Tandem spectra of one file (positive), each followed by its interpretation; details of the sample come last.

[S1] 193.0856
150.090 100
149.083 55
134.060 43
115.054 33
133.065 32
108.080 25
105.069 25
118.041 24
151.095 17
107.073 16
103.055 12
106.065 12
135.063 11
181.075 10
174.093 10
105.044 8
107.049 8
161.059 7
Ion formula C11H13O3+; adduct and structure open. Eluted at 2.7 min.

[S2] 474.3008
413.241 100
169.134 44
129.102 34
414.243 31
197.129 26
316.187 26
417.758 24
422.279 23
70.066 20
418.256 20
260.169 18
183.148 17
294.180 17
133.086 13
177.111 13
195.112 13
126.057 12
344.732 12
Small ions: 169.134 C9H17N2O+, 133.086 C6H13O3+, 70.066 C4H8N+. Possible markers: 70.066 (proline immonium). Eluted at 3.6 min.

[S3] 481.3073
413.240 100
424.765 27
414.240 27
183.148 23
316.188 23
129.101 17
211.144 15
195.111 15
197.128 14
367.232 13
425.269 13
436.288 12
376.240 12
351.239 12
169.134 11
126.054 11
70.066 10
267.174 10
Mass differences fit CH3NO to 436.288. Small ions: 169.134 C9H17N2O+, 70.066 C4H8N+. Candidate ion formulas, none certain: C29H41N2O4+ (81% of fragment height). Eluted at 3.8 min.

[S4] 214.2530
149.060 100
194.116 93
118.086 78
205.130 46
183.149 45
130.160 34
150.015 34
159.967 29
C14H32N+; most likely C14H31N as [M+H]+. No structure assigned. Much of the strong signal is not assigned to this ion. Eluted at 6.8 min.

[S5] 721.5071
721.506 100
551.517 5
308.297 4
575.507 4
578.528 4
Best ion formula, uncertain: C38H74O10P+. A better scan would help confirm this. Eluted at 8.4 min.

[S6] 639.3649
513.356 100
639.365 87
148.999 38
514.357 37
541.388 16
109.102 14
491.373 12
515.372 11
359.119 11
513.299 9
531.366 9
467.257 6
Best ion formula, uncertain: C32H57NaO9P+. Eluted at 8.9 min.
Peaks: m/z 109.102 C8H13+ | m/z 467.257 C25H40O6P+ (loss of C7H17NaO3) | m/z 515.372 C30H52NaO5+ (loss of C2H5O4P) | m/z 541.388 C32H54NaO5+ (loss of H3PO4) | m/z 639.365 C32H57NaO9P+ (precursor)

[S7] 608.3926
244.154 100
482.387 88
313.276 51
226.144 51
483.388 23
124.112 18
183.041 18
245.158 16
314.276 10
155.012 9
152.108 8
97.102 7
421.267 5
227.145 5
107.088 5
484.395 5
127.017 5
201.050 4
Tentatively the lipid LPS 24:1 (C30H58NO9P, [M+H]+). A better scan would help confirm this. Eluted at 8.9 min.
Peaks: m/z 97.102 C7H13+ | m/z 124.112 C8H14N+ | m/z 152.108 C9H14NO+ | m/z 183.041 C5H12O5P+ | m/z 226.144 C12H20NO3+ | m/z 244.154 C12H22NO4+ | m/z 313.276 C19H37O3+ | m/z 482.387 C28H52NO5+ (loss of C2H7O4P) | m/z 484.395 C28H55NO3P+ (loss of C2H4O6)

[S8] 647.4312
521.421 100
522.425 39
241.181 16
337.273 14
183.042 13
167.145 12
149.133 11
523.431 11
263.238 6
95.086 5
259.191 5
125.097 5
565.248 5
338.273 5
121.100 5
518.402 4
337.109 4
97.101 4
C34H64O9P+; most likely C34H63O9P as [M+H]+. No structure assigned. Eluted at 9.1 min.
Ranked candidates for C34H63O9P [M+H]+: CCCCCC=CCC=CCCCCCCCC(=O)OC(COC(=O)CCCCCCCCCCO)COP(=O)(O)OCC (in silico) (0.11) | CCCCCC=CCC=CCCCCCCCC(=O)OCC(COP(=O)(O)OCC)OC(=O)CCCCCCCCCCO (in silico) (0.05) | other (0.84)
Peaks: m/z 95.086 C7H11+ | m/z 125.097 C8H13O+ | m/z 149.133 C11H17+ | m/z 183.042 C5H12O5P+ | m/z 241.181 C14H25O3+ | m/z 259.191 C14H27O4+ | m/z 263.238 C18H31O+ | m/z 337.273 C21H37O3+ | m/z 521.421 C32H57O5+ (loss of C2H7O4P)

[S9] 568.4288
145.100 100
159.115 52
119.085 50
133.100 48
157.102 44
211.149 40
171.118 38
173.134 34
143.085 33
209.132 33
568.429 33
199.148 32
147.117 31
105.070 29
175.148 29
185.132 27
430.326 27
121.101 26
Small ions: 171.118 C13H15+, 157.102 C12H13+, 147.117 C11H15+, 143.085 C11H11+, 121.101 C9H13+, 119.085 C9H11+, 105.070 C8H9+. Eluted at 9.8 min.

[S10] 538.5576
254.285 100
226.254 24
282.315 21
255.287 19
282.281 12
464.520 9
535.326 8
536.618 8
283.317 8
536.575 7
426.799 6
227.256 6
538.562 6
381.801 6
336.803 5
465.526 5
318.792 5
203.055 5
C35H72NO2+; most likely C35H71NO2 as [M+H]+. No structure assigned. Eluted at 11.4 min.
Peaks: m/z 226.254 C15H32N+ | m/z 254.285 C17H36N+ | m/z 282.281 C18H36NO+ | m/z 282.315 C19H40N+ | m/z 464.520 C32H66N+ (loss of C3H6O2) | m/z 538.562 C35H72NO2+ (precursor)

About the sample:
Source given for the study: food metagenome
Mass spectrometer: maXis
Preparation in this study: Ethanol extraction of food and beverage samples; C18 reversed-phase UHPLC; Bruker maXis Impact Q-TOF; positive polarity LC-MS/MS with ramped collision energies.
Extract: ethanol
Method: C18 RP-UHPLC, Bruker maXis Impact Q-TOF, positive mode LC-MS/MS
Material: food and beverage
Dataset: Global Foodomics dataset 3500
MassIVE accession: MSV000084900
